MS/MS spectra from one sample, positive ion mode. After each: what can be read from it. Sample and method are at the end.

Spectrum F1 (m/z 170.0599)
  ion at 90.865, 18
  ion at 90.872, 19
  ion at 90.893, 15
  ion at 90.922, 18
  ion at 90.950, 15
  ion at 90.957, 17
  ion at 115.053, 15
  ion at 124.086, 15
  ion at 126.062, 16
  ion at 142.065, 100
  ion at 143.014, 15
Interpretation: Composition C11H8NO+; not identified further. Much of the strong signal is not assigned to this ion. Elutes at 225 s.

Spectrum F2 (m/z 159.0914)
  ion at 70.921, 5
  ion at 76.912, 5
  ion at 90.868, 10
  ion at 90.875, 9
  ion at 90.885, 7
  ion at 90.896, 7
  ion at 90.925, 6
  ion at 90.951, 6
  ion at 90.962, 5
  ion at 90.978, 5
  ion at 126.909, 7
  ion at 126.936, 6
  ion at 126.969, 5
  ion at 127.009, 5
  ion at 130.065, 17 = C9H8N+ (loss of CH3N)
  ion at 132.080, 100 = C9H10N+ (loss of HCN)
  ion at 142.065, 17 = C10H8N+ (loss of NH3)
  ion at 143.020, 8
Interpretation: Ion C10H11N2+, likely [M+H]+ of C10H10N2; structure open. Elutes at 226 s.

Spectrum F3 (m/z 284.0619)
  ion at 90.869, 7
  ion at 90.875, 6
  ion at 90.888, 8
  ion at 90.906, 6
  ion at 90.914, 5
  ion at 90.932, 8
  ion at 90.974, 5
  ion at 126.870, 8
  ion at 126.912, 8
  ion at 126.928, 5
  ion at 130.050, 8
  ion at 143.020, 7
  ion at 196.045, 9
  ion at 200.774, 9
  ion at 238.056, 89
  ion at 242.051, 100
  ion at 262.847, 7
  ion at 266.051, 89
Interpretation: Precursor loses H2O to 266.051, C2H2O to 242.051, CH2O2 to 238.056. Formula: undetermined. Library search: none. Elutes at 229 s.

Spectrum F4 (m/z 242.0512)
  ion at 90.861, 5
  ion at 90.880, 6
  ion at 90.888, 4
  ion at 90.923, 4
  ion at 90.938, 5
  ion at 90.963, 4
  ion at 126.859, 4
  ion at 126.873, 5
  ion at 126.892, 5
  ion at 126.916, 4
  ion at 126.930, 5
  ion at 153.003, 8 = C4H9O2S2+ (loss of C3H7NO2)
  ion at 173.060, 4
  ion at 196.046, 22 = C6H14NO2S2+ (loss of CH2O2)
  ion at 200.771, 6
  ion at 224.065, 5
  ion at 224.092, 5
  ion at 225.025, 100 = C7H13O4S2+ (loss of NH3)
Interpretation: Tentative composition C7H16NO4S2+. Elutes at 231 s.

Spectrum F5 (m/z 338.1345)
  ion at 90.863, 19
  ion at 90.870, 17
  ion at 90.886, 10
  ion at 90.893, 16
  ion at 90.920, 16
  ion at 90.936, 11
  ion at 90.946, 14
  ion at 126.872, 10
  ion at 126.884, 14
  ion at 126.903, 17
  ion at 126.964, 10
  ion at 127.004, 12
  ion at 143.028, 16
  ion at 200.770, 17
  ion at 235.107, 51 = C12H15N2O3+ (loss of C3H5NO3)
  ion at 262.839, 14
  ion at 263.102, 100 = C13H15N2O4+ (loss of C2H5NO2)
  ion at 320.123, 50 = C15H18N3O5+ (loss of H2O)
Interpretation: Ion C15H20N3O6+, likely [M+H]+ of C15H19N3O6; structure open. Elutes at 238 s.
Chance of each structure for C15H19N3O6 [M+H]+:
N-acetyl-tyrosylglycylglycine, CC(=O)NC(Cc1ccc(O)cc1)C(=O)NCC(=O)NCC(=O)O (0.15)
Phe-Asp-Gly, NC(Cc1ccccc1)C(=O)NC(CC(=O)O)C(=O)NCC(=O)O (0.06)
none of these (0.79)

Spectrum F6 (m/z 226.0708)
  ion at 70.921, 3
  ion at 90.865, 3
  ion at 90.873, 3
  ion at 90.879, 5
  ion at 90.894, 3
  ion at 90.924, 4
  ion at 90.933, 3
  ion at 90.949, 3
  ion at 90.957, 3
  ion at 126.854, 4
  ion at 126.897, 4
  ion at 126.912, 3
  ion at 126.952, 3
  ion at 126.994, 3
  ion at 127.005, 3
  ion at 151.039, 100 = C8H7O3+ (loss of C2H5NO2)
  ion at 189.832, 2
  ion at 200.770, 4
Interpretation: Tentative composition C10H12NO5+. Likely class: Carboxylic acids and derivatives. Elutes at 242 s.

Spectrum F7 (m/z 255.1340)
  ion at 70.921, 5
  ion at 90.861, 5
  ion at 90.869, 6
  ion at 90.873, 5
  ion at 90.898, 7
  ion at 90.918, 5
  ion at 90.924, 5
  ion at 90.943, 5
  ion at 90.949, 5
  ion at 126.871, 8
  ion at 126.923, 5
  ion at 126.966, 5
  ion at 143.029, 6
  ion at 156.975, 5
  ion at 167.118, 24 = C9H15N2O+ (loss of C3H4O3)
  ion at 200.774, 6
  ion at 209.128, 43 = C11H17N2O2+ (loss of CH2O2)
  ion at 237.123, 100 = C12H17N2O3+ (loss of H2O)
Interpretation: Tentative composition C12H19N2O4+. The call may need more than this one scan. Elutes at 243 s.
Chance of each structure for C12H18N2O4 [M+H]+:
2-acetamido-6-(5-oxo-2H-pyrrol-1-yl)hexanoic acid, CC(=O)NC(CCCCN1CC=CC1=O)C(=O)O (0.07)
CC#CC(=O)NCCCCC(NC(C)=O)C(=O)O (in silico) (0.04)
none of these (0.89)

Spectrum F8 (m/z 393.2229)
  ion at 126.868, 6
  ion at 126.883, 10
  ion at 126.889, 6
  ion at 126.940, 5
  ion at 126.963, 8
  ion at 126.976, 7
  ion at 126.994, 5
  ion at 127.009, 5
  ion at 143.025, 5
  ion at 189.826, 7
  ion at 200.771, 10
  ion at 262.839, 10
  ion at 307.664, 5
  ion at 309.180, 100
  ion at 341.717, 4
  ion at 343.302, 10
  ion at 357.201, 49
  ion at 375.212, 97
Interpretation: Precursor loses H2O to 375.212, 2 H2O to 357.201. Tentative formulas, best first: C17H33N2O8+ (score 0.84, explains 39%). If right, neutral C17H32N2O8, [M+H]+. If C17H33N2O8+: fragment formulas: 375.212 C17H31N2O7+, 357.201 C17H29N2O6+, 309.180 C16H25N2O4+. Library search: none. Elutes at 249 s.

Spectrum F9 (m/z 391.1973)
  ion at 126.875, 10
  ion at 126.888, 9
  ion at 126.906, 8
  ion at 126.946, 11
  ion at 143.042, 8
  ion at 156.992, 7
  ion at 189.773, 6
  ion at 191.781, 10
  ion at 199.882, 6
  ion at 200.772, 12
  ion at 244.108, 26 = C13H14N3O2+ (loss of C6H13NO3)
  ion at 258.160, 28 = C15H20N3O+ (loss of C4H7NO4)
  ion at 262.843, 10
  ion at 286.154, 100 = C16H20N3O2+ (loss of C3H7NO3)
  ion at 307.701, 7
  ion at 343.306, 9
  ion at 373.189, 12
  ion at 374.173, 8
Interpretation: Tentative composition C19H27N4O5+. Elutes at 264 s.
Chance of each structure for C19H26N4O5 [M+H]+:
CC(C)C(NC(=O)C(N)Cc1c[nH]c2ccccc12)C(=O)NC(CO)C(=O)O (0.09)
CC(C)C(N)C(=O)NC(Cc1c[nH]c2ccccc12)C(=O)NC(CO)C(=O)O (0.04)
none of these (0.87)

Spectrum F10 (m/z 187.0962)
  ion at 57.070, 9 = C4H9+ (loss of C5H6O4)
  ion at 70.921, 4
  ion at 85.028, 100 = C4H5O2+ (loss of C5H10O2)
  ion at 90.867, 7
  ion at 90.872, 4
  ion at 90.883, 4
  ion at 90.889, 7
  ion at 90.896, 8
  ion at 90.909, 5
  ion at 90.946, 7
  ion at 90.971, 5
  ion at 126.847, 4
  ion at 126.896, 7
  ion at 126.921, 5
  ion at 126.936, 6
  ion at 126.946, 6
  ion at 127.016, 4
  ion at 143.032, 6
Interpretation: Ion C9H15O4+, likely [M+H]+ of C9H14O4; structure open. Elutes at 267 s.

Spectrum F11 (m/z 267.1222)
  ion at 90.877, 13
  ion at 90.901, 12
  ion at 90.959, 7
  ion at 90.984, 7
  ion at 126.957, 9
  ion at 143.028, 9
  ion at 171.080, 11 = C12H11O+ (loss of C2H8O4)
  ion at 185.095, 15 = C13H13O+ (loss of CH6O4)
  ion at 189.091, 13 = C12H13O2+ (loss of C2H6O3)
  ion at 189.790, 8
  ion at 200.771, 9
  ion at 203.106, 25 = C13H15O2+ (loss of CH2O2 + H2O)
  ion at 207.101, 49 = C12H15O3+ (loss of C2H4O2)
  ion at 213.090, 14 = C14H13O2+ (loss of 3 H2O)
  ion at 221.117, 18 = C13H17O3+ (loss of CH2O2)
  ion at 231.101, 51 = C14H15O3+ (loss of 2 H2O)
  ion at 249.112, 100 = C14H17O4+ (loss of H2O)
  ion at 262.840, 8
Interpretation: Ion C14H19O5+, likely [M+H]+ of C14H18O5; structure open. Elutes at 268 s.

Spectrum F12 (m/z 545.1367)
  ion at 143.027, 4
  ion at 188.071, 6 = C11H10NO2+
  ion at 189.836, 4
  ion at 200.774, 6
  ion at 223.020, 18
  ion at 262.842, 5
  ion at 289.032, 6
  ion at 298.051, 11 = C8H16N3O5S2+
  ion at 317.113, 37
  ion at 341.662, 5
  ion at 343.303, 5
  ion at 352.062, 6 = C11H18N3O6S2+ (loss of C10H11NO3)
  ion at 374.137, 4 = C15H24N3O6S+ (loss of C6H5NO3S)
  ion at 452.093, 36 = C19H22N3O6S2+ (loss of C2H7NO3)
  ion at 467.274, 12
  ion at 470.104, 100 = C19H24N3O7S2+ (loss of C2H5NO2)
  ion at 474.928, 5
  ion at 527.127, 9 = C21H27N4O8S2+ (loss of H2O)
Interpretation: Ion C21H29N4O9S2+, likely [M+H]+ of C21H28N4O9S2; structure open. Likely class: Carboxylic acids and derivatives. Elutes at 272 s.
Chance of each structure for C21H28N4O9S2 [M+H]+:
NC(CSSCC(NC(=O)CCC(NC(=O)Cc1ccccc1)C(=O)O)C(=O)NCC(=O)O)C(=O)O (in silico) (0.17)
none of these (0.83)

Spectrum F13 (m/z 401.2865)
  ion at 126.958, 5
  ion at 126.969, 5
  ion at 143.031, 6
  ion at 189.791, 6
  ion at 200.768, 6
  ion at 225.109, 5
  ion at 241.118, 7 = C11H17N2O4+ (loss of C7H20N4)
  ion at 253.165, 35 = C12H21N4O2+ (loss of C6H16N2O2)
  ion at 258.145, 22 = C11H20N3O4+ (loss of C7H17N3)
  ion at 262.842, 5
  ion at 270.192, 28 = C12H24N5O2+ (loss of C6H13NO2)
  ion at 271.176, 7 = C12H23N4O3+ (loss of C6H14N2O)
  ion at 286.139, 69
  ion at 288.203, 100 = C12H26N5O3+ (loss of C6H11NO)
  ion at 343.300, 5
  ion at 366.248, 11 = C18H32N5O3+ (loss of H2O + NH3)
  ion at 383.193, 7
  ion at 384.262, 7
Interpretation: Tentative composition C18H37N6O4+. Elutes at 284 s.
Chance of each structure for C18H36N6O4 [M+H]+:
Ile-Arg-Leu, CCC(C)C(N)C(=O)NC(CCCN=C(N)N)C(=O)NC(CC(C)C)C(=O)O (0.10)
Ile-Arg-Ile, CCC(C)C(N)C(=O)NC(CCCN=C(N)N)C(=O)NC(C(=O)O)C(C)CC (0.09)
Leu-Arg-Ile, CCC(C)C(NC(=O)C(CCCN=C(N)N)NC(=O)C(N)CC(C)C)C(=O)O (0.09)
Leu-Arg-Leu, CC(C)CC(N)C(=O)NC(CCCN=C(N)N)C(=O)NC(CC(C)C)C(=O)O (0.06)
Arg-Leu-Ile, CCC(C)C(NC(=O)C(CC(C)C)NC(=O)C(N)CCCN=C(N)N)C(=O)O (0.03)
none of these (0.63)

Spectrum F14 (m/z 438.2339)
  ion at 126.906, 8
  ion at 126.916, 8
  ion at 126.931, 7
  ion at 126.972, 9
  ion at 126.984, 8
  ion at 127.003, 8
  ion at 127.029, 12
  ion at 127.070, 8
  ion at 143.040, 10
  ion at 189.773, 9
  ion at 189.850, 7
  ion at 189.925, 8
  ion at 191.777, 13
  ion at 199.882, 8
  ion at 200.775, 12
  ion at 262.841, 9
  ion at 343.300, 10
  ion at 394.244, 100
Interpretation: Precursor loses CO2 to 394.244. Formula: undetermined. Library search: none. Elutes at 315 s.

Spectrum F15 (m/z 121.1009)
  ion at 51.904, 3
  ion at 51.919, 2
  ion at 70.921, 4
  ion at 76.920, 4
  ion at 79.054, 21 = C6H7+ (loss of C3H6)
  ion at 90.875, 6
  ion at 90.881, 8
  ion at 90.894, 8
  ion at 90.905, 4
  ion at 90.911, 4
  ion at 90.926, 7
  ion at 90.944, 5
  ion at 90.971, 7
  ion at 90.984, 6
  ion at 90.996, 5
  ion at 91.009, 4
  ion at 93.069, 100 = C7H9+ (loss of C2H4)
  ion at 105.069, 8 = C8H9+ (loss of CH4)
Interpretation: Tentative composition C9H13+. Possibly formed in the source. Elutes at 325 s.

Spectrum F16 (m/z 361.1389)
  ion at 90.896, 19
  ion at 90.910, 10
  ion at 90.942, 12
  ion at 178.085, 25 = C10H12NO2+ (loss of C8H9NO4)
  ion at 189.782, 10
  ion at 200.777, 13
  ion at 255.111, 16
  ion at 262.833, 11
  ion at 273.123, 13 = C15H17N2O3+ (loss of C3H4O3)
  ion at 283.107, 27 = C16H15N2O3+ (loss of C2H6O3)
  ion at 297.123, 11 = C17H17N2O3+ (loss of CH2O2 + H2O)
  ion at 301.117, 13 = C16H17N2O4+ (loss of C2H4O2)
  ion at 307.671, 10
  ion at 315.133, 56 = C17H19N2O4+ (loss of CH2O2)
  ion at 325.119, 19
  ion at 333.144, 100 = C17H21N2O5+ (loss of CO)
  ion at 343.128, 90 = C18H19N2O5+ (loss of H2O)
  ion at 343.187, 10
Interpretation: Ion C18H21N2O6+, likely [M+H]+ of C18H20N2O6; structure open. Elutes at 335 s.

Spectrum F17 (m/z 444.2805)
  ion at 126.963, 15
  ion at 126.983, 18
  ion at 127.038, 18 = C6H7O3+
  ion at 127.086, 12 = C6H11N2O+
  ion at 143.029, 15
  ion at 189.777, 18
  ion at 189.806, 13
  ion at 189.862, 13
  ion at 189.900, 12
  ion at 199.879, 16
  ion at 200.775, 18
  ion at 211.144, 20 = C11H19N2O2+
  ion at 256.165, 56 = C12H22N3O3+ (loss of C8H16N2O3)
  ion at 302.207, 100 = C14H28N3O4+ (loss of C6H10N2O2)
  ion at 313.187, 48 = C14H25N4O4+ (loss of C6H13NO2)
  ion at 343.308, 12
  ion at 398.273, 13
  ion at 426.270, 44 = C20H36N5O5+ (loss of H2O)
Interpretation: Tentative composition C20H38N5O6+. A better scan would help confirm this. Elutes at 338 s.

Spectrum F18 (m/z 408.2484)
  ion at 126.951, 8
  ion at 126.963, 7
  ion at 126.992, 10
  ion at 127.031, 6
  ion at 127.043, 10
  ion at 127.086, 6 = C6H11N2O+
  ion at 143.033, 8
  ion at 189.785, 8
  ion at 189.806, 9
  ion at 189.865, 7
  ion at 189.882, 10
  ion at 200.778, 11
  ion at 249.160, 52 = C14H21N2O2+ (loss of C7H13NO3)
  ion at 262.844, 9
  ion at 277.154, 100 = C15H21N2O3+ (loss of C6H13NO2)
  ion at 307.681, 8
  ion at 313.783, 7
  ion at 343.308, 11
Interpretation: Ion C21H34N3O5+, likely [M+H]+ of C21H33N3O5; structure open. Elutes at 354 s.
Chance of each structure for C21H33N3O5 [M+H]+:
Neurotensin 11-13, CCC(C)C(NC(=O)C(N)Cc1ccc(O)cc1)C(=O)NC(CC(C)C)C(=O)O (0.17)
Tyr-Leu-Leu, CC(C)CC(NC(=O)C(CC(C)C)NC(=O)C(N)Cc1ccc(O)cc1)C(=O)O (0.08)
CCC(C)C(NC(=O)C(NC(=O)C(O)C(N)Cc1ccccc1)C(C)C)C(=O)O (0.07)
Leu-Tyr-Leu, CC(C)CC(N)C(=O)NC(Cc1ccc(O)cc1)C(=O)NC(CC(C)C)C(=O)O (0.05)
Tyr-Leu-Ile, CCC(C)C(NC(=O)C(CC(C)C)NC(=O)C(N)Cc1ccc(O)cc1)C(=O)O (0.04)
none of these (0.59)

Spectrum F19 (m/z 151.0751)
  ion at 70.921, 6
  ion at 90.892, 6
  ion at 90.909, 8
  ion at 90.917, 7
  ion at 90.930, 12
  ion at 90.958, 8
  ion at 91.015, 8
  ion at 91.041, 7
  ion at 95.085, 9 = C7H11+ (loss of C2O2)
  ion at 105.069, 10 = C8H9+ (loss of CH2O2)
  ion at 107.085, 13 = C8H11+ (loss of CO2)
  ion at 109.101, 8
  ion at 110.008, 6
  ion at 123.080, 100 = C8H11O+ (loss of CO)
  ion at 123.116, 7
  ion at 126.998, 7
  ion at 133.065, 12 = C9H9O+ (loss of H2O)
  ion at 133.101, 9
Interpretation: Composition C9H11O2+; not identified further. A better scan would help confirm this. Elutes at 354 s.

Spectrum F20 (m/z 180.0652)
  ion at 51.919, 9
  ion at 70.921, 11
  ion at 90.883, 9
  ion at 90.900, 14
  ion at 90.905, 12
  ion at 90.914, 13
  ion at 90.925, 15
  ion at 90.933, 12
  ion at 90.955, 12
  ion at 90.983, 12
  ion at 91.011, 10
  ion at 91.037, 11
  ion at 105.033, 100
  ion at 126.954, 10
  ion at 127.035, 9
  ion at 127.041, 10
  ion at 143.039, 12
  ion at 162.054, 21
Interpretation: [M+H]+ of C9H9NO3; best candidate, uncertain: Hippuric acid, O=C(O)CNC(=O)c1ccccc1. Much of the strong signal is not assigned to this ion. Elutes at 356 s.

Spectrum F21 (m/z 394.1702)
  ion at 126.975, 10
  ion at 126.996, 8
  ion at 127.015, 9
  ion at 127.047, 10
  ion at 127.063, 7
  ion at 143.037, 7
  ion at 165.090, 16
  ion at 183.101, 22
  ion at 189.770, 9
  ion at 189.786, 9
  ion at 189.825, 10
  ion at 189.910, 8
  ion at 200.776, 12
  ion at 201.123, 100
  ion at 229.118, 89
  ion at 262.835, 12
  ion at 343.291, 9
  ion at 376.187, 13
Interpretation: Composition C16H28NO10+; not identified further. A better scan would help confirm this. Much of the strong signal is not assigned to this ion. Elutes at 357 s.

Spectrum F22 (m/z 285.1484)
  ion at 70.921, 7
  ion at 90.904, 8
  ion at 90.911, 10
  ion at 90.932, 9
  ion at 90.933, 9
  ion at 90.941, 11
  ion at 90.962, 9
  ion at 90.992, 9
  ion at 91.018, 9
  ion at 91.043, 7
  ion at 127.003, 10
  ion at 127.097, 9
  ion at 143.033, 8
  ion at 189.818, 9
  ion at 189.861, 7
  ion at 189.890, 9
  ion at 200.776, 10
  ion at 267.137, 100 = C18H19O2+ (loss of H2O)
Interpretation: Tentative composition C18H21O3+. Elutes at 363 s.

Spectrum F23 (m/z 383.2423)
  ion at 126.957, 2
  ion at 126.973, 2
  ion at 126.996, 3
  ion at 127.011, 2
  ion at 143.029, 3
  ion at 189.811, 2
  ion at 189.889, 3
  ion at 200.777, 4
  ion at 262.842, 3
  ion at 269.190, 2
  ion at 307.666, 2
  ion at 311.201, 6 = C21H27O2+ (loss of H8O4)
  ion at 329.210, 39 = C21H29O3+ (loss of 3 H2O)
  ion at 341.733, 2
  ion at 343.302, 3
  ion at 347.221, 100 = C21H31O4+ (loss of 2 H2O)
  ion at 365.232, 89 = C21H33O5+ (loss of H2O)
Interpretation: Ion C21H35O6+, likely [M+H]+ of C21H34O6; structure open. Elutes at 365 s.

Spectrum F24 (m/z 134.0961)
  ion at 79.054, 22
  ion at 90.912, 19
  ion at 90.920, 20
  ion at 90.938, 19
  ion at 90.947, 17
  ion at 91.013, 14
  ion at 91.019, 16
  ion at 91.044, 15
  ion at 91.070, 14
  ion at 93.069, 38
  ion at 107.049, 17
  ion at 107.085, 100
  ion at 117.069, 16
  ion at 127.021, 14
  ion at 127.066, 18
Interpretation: Composition C9H12N+; not identified further. Much of the strong signal is not assigned to this ion. Elutes at 370 s.

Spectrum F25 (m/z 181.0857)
  ion at 70.921, 7
  ion at 90.883, 6
  ion at 90.908, 10
  ion at 90.916, 10
  ion at 90.927, 11
  ion at 90.967, 8
  ion at 91.012, 7
  ion at 93.069, 17 = C7H9+ (loss of C3H4O3)
  ion at 117.069, 23 = C9H9+ (loss of CH2O2 + H2O)
  ion at 126.970, 7
  ion at 126.991, 7
  ion at 127.034, 6
  ion at 127.054, 7 = C10H7+ (loss of 3 H2O)
  ion at 127.080, 6
  ion at 135.080, 100 = C9H11O+ (loss of CH2O2)
  ion at 153.090, 44 = C9H13O2+ (loss of CO)
  ion at 163.075, 27 = C10H11O2+ (loss of H2O)
  ion at 163.112, 13
Interpretation: Composition C10H13O3+; not identified further. A better scan would help confirm this. Elutes at 373 s.

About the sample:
Source: Homo sapiens
Acquired on: LTQ Orbitrap
Study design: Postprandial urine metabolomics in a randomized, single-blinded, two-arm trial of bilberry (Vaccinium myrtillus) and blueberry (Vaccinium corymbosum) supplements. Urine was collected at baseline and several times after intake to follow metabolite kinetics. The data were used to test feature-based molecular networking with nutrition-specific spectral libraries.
Time: 48 h
Method: positive ionization, DDA, LTQ Orbitrap
Treatment: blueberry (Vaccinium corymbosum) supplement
Material: urine
Study: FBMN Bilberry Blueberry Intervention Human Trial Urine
